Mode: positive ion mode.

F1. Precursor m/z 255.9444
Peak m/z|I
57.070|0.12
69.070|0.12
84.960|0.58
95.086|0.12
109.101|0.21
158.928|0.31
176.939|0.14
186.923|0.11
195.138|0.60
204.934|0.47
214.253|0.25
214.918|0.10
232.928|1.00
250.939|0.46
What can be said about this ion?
No confident formula. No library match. It comes off at 4.7 min.

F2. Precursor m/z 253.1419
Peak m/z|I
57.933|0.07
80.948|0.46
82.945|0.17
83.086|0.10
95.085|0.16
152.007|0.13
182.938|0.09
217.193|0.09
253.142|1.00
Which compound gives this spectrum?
Fragments with one fitting formula: 95.085 C7H11+, 83.086 C6H11+. No confident formula. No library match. It comes off at 4.9 min.

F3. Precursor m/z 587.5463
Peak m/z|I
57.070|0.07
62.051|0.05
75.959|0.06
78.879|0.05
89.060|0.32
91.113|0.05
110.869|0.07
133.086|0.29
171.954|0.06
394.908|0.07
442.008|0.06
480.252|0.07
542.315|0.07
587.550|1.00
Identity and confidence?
Fragments with one fitting formula: 133.086 C6H13O3+, 89.060 C4H9O2+, 57.070 C4H9+. Commonly read as 133.086 (polyethylene glycol unit), 89.060 (polyethylene glycol unit), though other structures fit. No confident formula. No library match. It comes off at 5.2 min.

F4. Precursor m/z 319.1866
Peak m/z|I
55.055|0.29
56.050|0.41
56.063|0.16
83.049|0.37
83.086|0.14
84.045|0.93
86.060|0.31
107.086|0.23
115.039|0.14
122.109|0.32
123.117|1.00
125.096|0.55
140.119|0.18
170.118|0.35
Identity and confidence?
C14H27N2O6+; most likely C14H23NO6 as [M+NH4]+. No structure assigned. Class: Fatty Acyls. Another ion of the same compound would help confirm this. Estimated probability 0.90. It comes off at 4.9 min.

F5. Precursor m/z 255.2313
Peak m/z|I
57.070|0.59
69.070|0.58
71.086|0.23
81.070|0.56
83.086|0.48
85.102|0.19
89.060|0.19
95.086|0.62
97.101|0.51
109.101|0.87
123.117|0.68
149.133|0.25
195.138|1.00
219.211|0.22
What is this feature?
Precursor loses 2 H2O to 219.211. Ion formula C16H31O2+; adduct and structure open. Class: Fatty Acyls. Estimated probability 1.00. It comes off at 5.2 min.

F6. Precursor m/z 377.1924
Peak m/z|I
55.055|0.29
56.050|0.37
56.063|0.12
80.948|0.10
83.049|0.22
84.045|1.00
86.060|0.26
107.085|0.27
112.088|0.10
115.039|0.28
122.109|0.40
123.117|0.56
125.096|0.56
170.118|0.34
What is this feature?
Fragments with one fitting formula: 170.118 C9H16NO2+, 123.117 C9H15+, 84.045 C4H6NO+, 56.050 C3H6N+, 55.055 C4H7+. Commonly read as 84.045 (glutamate or glutamine fragment), though other structures fit. Candidate ion formulas, none certain: C16H29N2O8+ (94% of fragment height). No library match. It comes off at 4.9 min.

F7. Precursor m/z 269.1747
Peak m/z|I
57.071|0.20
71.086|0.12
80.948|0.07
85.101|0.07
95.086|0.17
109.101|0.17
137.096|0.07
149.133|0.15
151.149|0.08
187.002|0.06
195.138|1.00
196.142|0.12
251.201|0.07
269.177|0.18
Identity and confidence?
C15H25O4+; most likely C15H24O4 as [M+H]+. No structure assigned. Estimated probability 0.84. It comes off at 4.9 min.

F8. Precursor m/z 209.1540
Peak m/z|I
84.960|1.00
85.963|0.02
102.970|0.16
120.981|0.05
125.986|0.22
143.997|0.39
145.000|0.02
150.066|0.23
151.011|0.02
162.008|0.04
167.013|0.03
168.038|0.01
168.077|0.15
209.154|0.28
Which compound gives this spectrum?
Ion formula probably C13H21O2+. This spectrum alone may not be enough to confirm it. Much of the strong signal is not assigned to this ion. It comes off at 4.9 min.

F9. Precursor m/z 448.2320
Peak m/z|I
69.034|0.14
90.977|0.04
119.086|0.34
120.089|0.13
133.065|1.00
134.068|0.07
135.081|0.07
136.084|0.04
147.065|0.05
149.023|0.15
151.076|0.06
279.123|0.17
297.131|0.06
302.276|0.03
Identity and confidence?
Assigned ions: 279.123 C15H19O5+, 133.065 C9H9O+, 119.086 C9H11+. C24H34NO7+; most likely C24H30O7 as [M+NH4]+. No structure assigned. Estimated probability 0.76. It comes off at 4.8 min.

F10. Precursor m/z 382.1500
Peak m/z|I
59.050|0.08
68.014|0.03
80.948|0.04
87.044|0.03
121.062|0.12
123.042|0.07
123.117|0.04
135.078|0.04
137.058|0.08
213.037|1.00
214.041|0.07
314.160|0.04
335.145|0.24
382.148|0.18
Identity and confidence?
Ion formula probably C16H25NNaO8+. Estimated probability 0.64. It comes off at 4.9 min.

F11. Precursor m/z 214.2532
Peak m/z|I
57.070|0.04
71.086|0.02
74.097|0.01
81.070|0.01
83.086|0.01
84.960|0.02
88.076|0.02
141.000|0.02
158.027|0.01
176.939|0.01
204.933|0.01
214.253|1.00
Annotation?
Peaks explained: 83.086 C6H11+, 71.086 C5H11+, 57.070 C4H9+. C14H32N+; most likely C14H31N as [M+H]+. No structure assigned. It comes off at 4.7 min.

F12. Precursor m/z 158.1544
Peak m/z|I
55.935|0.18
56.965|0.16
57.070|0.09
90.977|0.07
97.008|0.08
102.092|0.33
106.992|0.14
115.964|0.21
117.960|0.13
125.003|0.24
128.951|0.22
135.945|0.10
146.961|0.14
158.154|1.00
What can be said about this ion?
Precursor loses C4H8 to 102.092. C9H20NO+; most likely C9H19NO as [M+H]+. No structure assigned. Much of the strong signal is not assigned to this ion. It comes off at 4.0 min.

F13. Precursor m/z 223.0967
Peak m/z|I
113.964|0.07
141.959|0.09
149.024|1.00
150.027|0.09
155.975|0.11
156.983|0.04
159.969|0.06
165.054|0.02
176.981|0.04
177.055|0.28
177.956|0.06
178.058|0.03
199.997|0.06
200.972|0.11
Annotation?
Precursor loses C2H6O to 177.055. [M+H]+ of C12H14O4; best candidate, uncertain: Diethyl phthalate, CCOC(=O)c1ccccc1C(=O)OCC. Class: Benzene and substituted derivatives. Estimated probability 0.66. It comes off at 4.4 min.
Possible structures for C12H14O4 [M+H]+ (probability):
- Diethyl phthalate, CCOC(=O)c1ccccc1C(=O)OCC 0.66
- not listed 0.34

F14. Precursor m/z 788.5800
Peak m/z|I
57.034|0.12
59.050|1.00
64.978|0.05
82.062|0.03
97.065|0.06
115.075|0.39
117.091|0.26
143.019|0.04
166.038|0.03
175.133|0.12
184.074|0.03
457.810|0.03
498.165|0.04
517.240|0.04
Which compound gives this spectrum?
Fragments with one fitting formula: 97.065 C6H9O+, 59.050 C3H7O+, 57.034 C3H5O+. No confident formula. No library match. It comes off at 5.2 min.

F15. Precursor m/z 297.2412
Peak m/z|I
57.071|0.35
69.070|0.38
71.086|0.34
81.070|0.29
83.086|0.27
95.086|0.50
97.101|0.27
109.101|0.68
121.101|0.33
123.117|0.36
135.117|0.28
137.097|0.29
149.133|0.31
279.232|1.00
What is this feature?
Precursor loses H2O to 279.232. Ion formula probably C18H33O3+. This scan alone may not settle the call. Estimated probability 0.85. It comes off at 5.2 min.

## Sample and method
MS platform: Q Exactive
This injection: material: water; run type: medium control
Study: ONR RatStudy
MassIVE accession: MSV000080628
